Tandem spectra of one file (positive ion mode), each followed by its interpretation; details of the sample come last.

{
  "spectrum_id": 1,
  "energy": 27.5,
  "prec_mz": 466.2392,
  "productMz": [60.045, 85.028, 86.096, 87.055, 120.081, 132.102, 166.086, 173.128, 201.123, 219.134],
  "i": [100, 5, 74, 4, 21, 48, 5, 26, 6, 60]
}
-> Candidate ion formulas, none certain: C19H36N3O10+ (score 0.18, explains 100%). Fragments with one fitting formula: 173.128 C8H17N2O2+, 166.086 C9H12NO2+, 132.102 C6H14NO2+, 120.081 C8H10N+, 86.096 C5H12N+, 60.045 C2H6NO+. Possible markers: 120.081 (phenylalanine immonium), 86.096 (leucine or isoleucine immonium).

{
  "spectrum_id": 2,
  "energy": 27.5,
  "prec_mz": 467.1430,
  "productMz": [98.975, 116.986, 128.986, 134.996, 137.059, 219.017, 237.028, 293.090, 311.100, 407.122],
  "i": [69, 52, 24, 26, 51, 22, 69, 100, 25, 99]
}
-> Probably not a sample metabolite as such: calcium adduct ion, CaC17H31O12+. (p = 0.57).

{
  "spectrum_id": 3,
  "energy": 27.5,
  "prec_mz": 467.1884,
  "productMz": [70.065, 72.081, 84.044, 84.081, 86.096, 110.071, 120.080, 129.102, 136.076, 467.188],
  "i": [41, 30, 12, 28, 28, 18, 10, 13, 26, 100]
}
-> Candidate ion formulas, none certain: C19H27N6O8+ (score 0.35, explains 100%). Fragments with one fitting formula: 136.076 C8H10NO+, 129.102 C6H13N2O+, 120.080 C8H10N+, 110.071 C5H8N3+, 86.096 C5H12N+, 84.081 C5H10N+, 84.044 C4H6NO+, 72.081 C4H10N+, 70.065 C4H8N+. Possible markers: 136.076 (tyrosine immonium), 120.080 (phenylalanine immonium), 110.071 (histidine immonium).

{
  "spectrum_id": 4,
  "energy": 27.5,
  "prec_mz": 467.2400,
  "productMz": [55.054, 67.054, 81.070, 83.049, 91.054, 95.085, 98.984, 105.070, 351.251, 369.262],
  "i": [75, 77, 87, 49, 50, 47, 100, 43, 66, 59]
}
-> Candidate ion formulas, none certain: C21H40O9P+ (score 0.70, explains 90%); C23H40KO7+ (score 0.16, explains 96%). The first would be C21H39O9P as [M+H]+. Under C21H40O9P+: assigned ions: 369.262 C21H37O5+, 105.070 C8H9+, 98.984 H4O4P+, 95.085 C7H11+, 91.054 C7H7+, 83.049 C5H7O+, 81.070 C6H9+, 67.054 C5H7+, 55.054 C4H7+. Losses from the precursor: H3PO4 to 369.262.

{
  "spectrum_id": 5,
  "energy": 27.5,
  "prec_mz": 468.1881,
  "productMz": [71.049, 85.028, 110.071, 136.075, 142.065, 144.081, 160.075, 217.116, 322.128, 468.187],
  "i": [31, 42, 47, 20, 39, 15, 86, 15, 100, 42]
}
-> Fragments with one fitting formula: 144.081 C10H10N+, 142.065 C10H8N+, 136.075 C8H10NO+, 110.071 C5H8N3+, 85.028 C4H5O2+, 71.049 C4H7O+. Possible markers: 136.075 (tyrosine immonium), 110.071 (histidine immonium).

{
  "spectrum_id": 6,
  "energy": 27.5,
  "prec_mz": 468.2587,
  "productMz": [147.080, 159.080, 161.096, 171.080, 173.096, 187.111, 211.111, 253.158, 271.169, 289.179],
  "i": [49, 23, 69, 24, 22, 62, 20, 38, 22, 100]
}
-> Ion formula probably C24H38NO8+. (p = 0.87).
Peak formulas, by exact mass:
- 147.080 C10H11O+
- 159.080 C11H11O+
- 161.096 C11H13O+
- 171.080 C12H11O+
- 173.096 C12H13O+
- 187.111 C13H15O+
- 211.111 C15H15O+
- 253.158 C18H21O+
- 271.169 C18H23O2+
- 289.179 C18H25O3+

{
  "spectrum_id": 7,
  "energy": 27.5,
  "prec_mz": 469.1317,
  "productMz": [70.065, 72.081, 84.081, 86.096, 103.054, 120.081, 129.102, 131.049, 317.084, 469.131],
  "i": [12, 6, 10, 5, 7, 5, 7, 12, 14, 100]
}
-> Fragments with one fitting formula: 129.102 C6H13N2O+, 120.081 C8H10N+, 103.054 C8H7+, 86.096 C5H12N+, 84.081 C5H10N+, 72.081 C4H10N+, 70.065 C4H8N+. Possible markers: 120.081 (phenylalanine immonium), 86.096 (leucine or isoleucine immonium), 84.081 (lysine or pipecolate immonium).

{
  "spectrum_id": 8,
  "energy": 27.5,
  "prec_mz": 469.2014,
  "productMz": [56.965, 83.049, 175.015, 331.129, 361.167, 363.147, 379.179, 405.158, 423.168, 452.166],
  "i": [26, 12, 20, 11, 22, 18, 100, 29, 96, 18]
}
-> Fragments with one fitting formula: 83.049 C5H7O+.

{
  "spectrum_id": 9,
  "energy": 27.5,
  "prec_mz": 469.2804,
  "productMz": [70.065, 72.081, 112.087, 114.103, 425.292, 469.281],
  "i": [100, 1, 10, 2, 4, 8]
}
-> Ion formula probably C26H37N4O4+. (p = 0.52).
Peak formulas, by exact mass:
- 70.065 C4H8N+
- 112.087 C5H10N3+
- 469.281 C26H37N4O4+ precursor

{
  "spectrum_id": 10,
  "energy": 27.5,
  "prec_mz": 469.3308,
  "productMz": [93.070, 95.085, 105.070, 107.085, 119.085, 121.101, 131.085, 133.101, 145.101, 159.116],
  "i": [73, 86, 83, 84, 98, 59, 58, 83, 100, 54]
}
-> Fragments with one fitting formula: 159.116 C12H15+, 145.101 C11H13+, 133.101 C10H13+, 131.085 C10H11+, 121.101 C9H13+, 119.085 C9H11+, 107.085 C8H11+, 105.070 C8H9+, 95.085 C7H11+, 93.070 C7H9+.

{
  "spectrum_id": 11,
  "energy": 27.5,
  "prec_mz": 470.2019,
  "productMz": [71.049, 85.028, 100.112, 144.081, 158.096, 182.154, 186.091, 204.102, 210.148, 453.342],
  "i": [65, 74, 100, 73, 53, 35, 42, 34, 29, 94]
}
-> Ion formula probably C22H32NO10+. (p = 0.83).
Peak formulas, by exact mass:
- 71.049 C4H7O+
- 85.028 C4H5O2+
- 158.096 C11H12N+
- 182.154 C11H20NO+
- 186.091 C12H12NO+
- 204.102 C12H14NO2+
- 210.148 C12H20NO2+

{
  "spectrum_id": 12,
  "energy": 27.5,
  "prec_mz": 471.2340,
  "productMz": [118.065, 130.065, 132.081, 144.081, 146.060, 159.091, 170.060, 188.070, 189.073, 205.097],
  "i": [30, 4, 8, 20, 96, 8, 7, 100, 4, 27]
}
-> Candidate ion formulas, none certain: C22H35N2O9+ (score 0.40, explains 92%). Fragments with one fitting formula: 159.091 C10H11N2+, 144.081 C10H10N+, 132.081 C9H10N+, 118.065 C8H8N+.

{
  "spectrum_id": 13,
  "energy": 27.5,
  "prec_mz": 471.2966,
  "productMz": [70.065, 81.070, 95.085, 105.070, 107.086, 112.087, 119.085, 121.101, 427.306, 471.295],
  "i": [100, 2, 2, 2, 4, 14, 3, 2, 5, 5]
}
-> Candidate ion formulas, none certain: C26H39N4O4+ (score 0.25, explains 96%). Fragments with one fitting formula: 112.087 C5H10N3+, 70.065 C4H8N+. Possible markers: 70.065 (proline immonium).

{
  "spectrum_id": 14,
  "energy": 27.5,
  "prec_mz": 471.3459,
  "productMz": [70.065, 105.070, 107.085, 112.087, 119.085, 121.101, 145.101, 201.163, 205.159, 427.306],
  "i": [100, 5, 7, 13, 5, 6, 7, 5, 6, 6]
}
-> Candidate ion formulas, none certain: C24H48N4O3P+ (score 0.13, explains 95%). Fragments with one fitting formula: 145.101 C11H13+, 121.101 C9H13+, 112.087 C5H10N3+, 107.085 C8H11+, 105.070 C8H9+, 70.065 C4H8N+. Possible markers: 70.065 (proline immonium).

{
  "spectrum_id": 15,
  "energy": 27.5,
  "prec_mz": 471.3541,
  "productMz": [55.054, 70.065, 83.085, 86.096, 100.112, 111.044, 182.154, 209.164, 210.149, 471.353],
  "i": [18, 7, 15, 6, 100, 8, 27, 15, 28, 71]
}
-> [M+H]+ of C24H46N4O5; best candidate, uncertain: NCCCCCCNC(=O)CCCCC(=O)NCCCCCCNC(=O)CCCCC(=O)O. (p = 0.63).
Peak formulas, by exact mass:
- 55.054 C4H7+
- 70.065 C4H8N+
- 83.085 C6H11+
- 86.096 C5H12N+
- 100.112 C6H14N+
- 111.044 C6H7O2+
- 182.154 C11H20NO+
- 209.164 C12H21N2O+
- 210.149 C12H20NO2+
- 471.353 C24H47N4O5+ precursor
Chance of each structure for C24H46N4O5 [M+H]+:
- NCCCCCCNC(=O)CCCCC(=O)NCCCCCCNC(=O)CCCCC(=O)O, p=63%
- something else, p=37%

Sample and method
Species named by the depositors: Manihot esculenta
Acquired on: Q Exactive
Project: Reference metabolome of Manihot esculenta, several tissues, redundant spectra removed
